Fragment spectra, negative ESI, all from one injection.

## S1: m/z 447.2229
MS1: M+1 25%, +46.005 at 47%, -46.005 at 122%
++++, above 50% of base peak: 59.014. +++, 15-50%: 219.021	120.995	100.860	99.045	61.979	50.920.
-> Best ion formula, uncertain: C21H35O10-. Much of the strong signal is not assigned to this ion. RT 228 s. Collision energy 30.

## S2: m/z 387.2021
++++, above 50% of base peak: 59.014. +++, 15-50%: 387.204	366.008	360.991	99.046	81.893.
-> Best ion formula, uncertain: C19H31O8-. (p = 0.84) The spectrum may be mixed. RT 228 s. Collision energy 30.
Peak formulas, by exact mass: 59.014 = C2H3O2-; 99.046 = C5H7O2-; 387.204 = C19H31O8- precursor

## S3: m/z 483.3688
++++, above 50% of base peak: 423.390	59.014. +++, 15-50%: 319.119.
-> Best ion formula, uncertain: C28H51O6-. This ion alone may not settle the call. The spectrum may be mixed. RT 228 s. Collision energy 30.

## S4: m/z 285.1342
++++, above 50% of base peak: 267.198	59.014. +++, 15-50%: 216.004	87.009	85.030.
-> Best ion formula, uncertain: C14H21O6-. (p = 0.83) The spectrum may be mixed. RT 228 s. Collision energy 30.
Peak formulas, by exact mass: 59.014 = C2H3O2-; 85.030 = C4H5O2-; 87.009 = C3H3O3-

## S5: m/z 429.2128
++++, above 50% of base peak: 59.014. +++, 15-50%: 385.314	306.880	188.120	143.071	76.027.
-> Best ion formula, uncertain: C21H33O9-. This scan alone may not settle the call. (p = 0.79) The spectrum may be mixed. RT 228 s. Collision energy 30.
Peak formulas, by exact mass: 59.014 = C2H3O2-; 143.071 = C7H11O3-; 188.120 = C13H16O-•

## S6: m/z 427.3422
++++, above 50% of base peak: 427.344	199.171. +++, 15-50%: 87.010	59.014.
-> Composition C25H47O5-; not identified further. The spectrum may be mixed. RT 229 s. Collision energy 30.

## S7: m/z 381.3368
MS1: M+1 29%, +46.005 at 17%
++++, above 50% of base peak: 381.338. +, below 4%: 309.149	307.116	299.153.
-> Composition C24H45O3-; not identified further. This scan alone may not settle the call. RT 229 s. Collision energy 30.

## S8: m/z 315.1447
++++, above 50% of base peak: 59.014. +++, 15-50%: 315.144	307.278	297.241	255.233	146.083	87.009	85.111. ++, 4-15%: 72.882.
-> Best ion formula, uncertain: C15H23O7-. This scan alone may not settle the call. (p = 0.88) The spectrum may be mixed. RT 229 s. Collision energy 30.
Peak formulas, by exact mass: 59.014 = C2H3O2-; 87.009 = C3H3O3-; 315.144 = C15H23O7- precursor

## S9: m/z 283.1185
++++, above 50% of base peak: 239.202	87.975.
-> Best ion formula, uncertain: C14H19O6-. This scan alone may not settle the call. The spectrum may be mixed. RT 229 s. Collision energy 30.

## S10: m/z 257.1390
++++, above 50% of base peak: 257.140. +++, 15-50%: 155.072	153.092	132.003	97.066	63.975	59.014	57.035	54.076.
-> Best ion formula, uncertain: C13H21O5-. (p = 0.87) The spectrum may be mixed. RT 229 s. Collision energy 30.
Peak formulas, by exact mass: 57.035 = C3H5O-; 59.014 = C2H3O2-; 97.066 = C6H9O-; 153.092 = C9H13O2-; 155.072 = C8H11O3-; 257.140 = C13H21O5- precursor
Ranked candidates for C13H22O5 [M-H]-: 5% 7-methyl-4-oxo-6-propan-2-yloxycarbonyloctanoic acid, CC(C)OC(=O)C(CC(=O)CCC(=O)O)C(C)C; 4% CC(C)C1CCC2(C(=O)O)OC1C(C(C)(C)O)O2 (in silico); 4% propyl 6-(2-methyl-1,3-dioxolan-2-yl)-3-oxohexanoate, CCCOC(=O)CC(=O)CCCC1(C)OCCO1; 87% not listed

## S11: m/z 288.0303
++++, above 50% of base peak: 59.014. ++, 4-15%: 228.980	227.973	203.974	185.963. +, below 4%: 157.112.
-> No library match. Tentative formulas, best first: C11H12Cl2N3O2-, score 0.14. The spectrum may be mixed. RT 229 s. Collision energy 30.

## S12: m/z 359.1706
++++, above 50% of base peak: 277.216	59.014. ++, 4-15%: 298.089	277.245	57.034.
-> Composition C17H27O8-; not identified further. This scan alone may not settle the call. (p = 0.92) The spectrum may be mixed. RT 230 s. Collision energy 30.
Peak formulas, by exact mass: 57.034 = C3H5O-; 59.014 = C2H3O2-

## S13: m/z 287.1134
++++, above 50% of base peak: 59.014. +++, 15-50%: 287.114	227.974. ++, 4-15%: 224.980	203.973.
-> Best ion formula, uncertain: C13H19O7-. (p = 0.56) The spectrum may be mixed. RT 230 s. Collision energy 30.
Peak formulas, by exact mass: 59.014 = C2H3O2-; 287.114 = C13H19O7- precursor

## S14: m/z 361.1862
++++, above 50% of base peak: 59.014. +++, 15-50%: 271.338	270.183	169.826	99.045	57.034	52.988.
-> Best ion formula, uncertain: C17H29O8-. (p = 0.88) The spectrum may be mixed. RT 230 s. Collision energy 30.
Peak formulas, by exact mass: 57.034 = C3H5O-; 59.014 = C2H3O2-; 99.045 = C5H7O2-

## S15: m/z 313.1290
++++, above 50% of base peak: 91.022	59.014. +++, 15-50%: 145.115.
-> Best ion formula, uncertain: C15H21O7-. This scan alone may not settle the call. (p = 0.84) The spectrum may be mixed. RT 230 s. Collision energy 30.
Peak formulas, by exact mass: 59.014 = C2H3O2-

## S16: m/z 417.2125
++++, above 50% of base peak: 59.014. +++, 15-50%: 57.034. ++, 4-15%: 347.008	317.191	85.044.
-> Best ion formula, uncertain: C20H33O9-. (p = 0.74) The spectrum may be mixed. RT 230 s. Collision energy 30.
Peak formulas, by exact mass: 57.034 = C3H5O-; 59.014 = C2H3O2-

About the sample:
Organism or sample type: Caenorhabditis elegans
MS platform: Thermo Orbitrap ID-X Tribrid
Study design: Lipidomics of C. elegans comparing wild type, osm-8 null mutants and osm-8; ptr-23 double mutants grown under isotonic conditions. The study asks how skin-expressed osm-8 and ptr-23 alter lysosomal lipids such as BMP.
Medium: NGM plates with OP50, 51 mM NaCl
Method: negative mode lipidomics, C18
Time: day 1 adult
Material: whole worms (day 1 adults)
Genotype: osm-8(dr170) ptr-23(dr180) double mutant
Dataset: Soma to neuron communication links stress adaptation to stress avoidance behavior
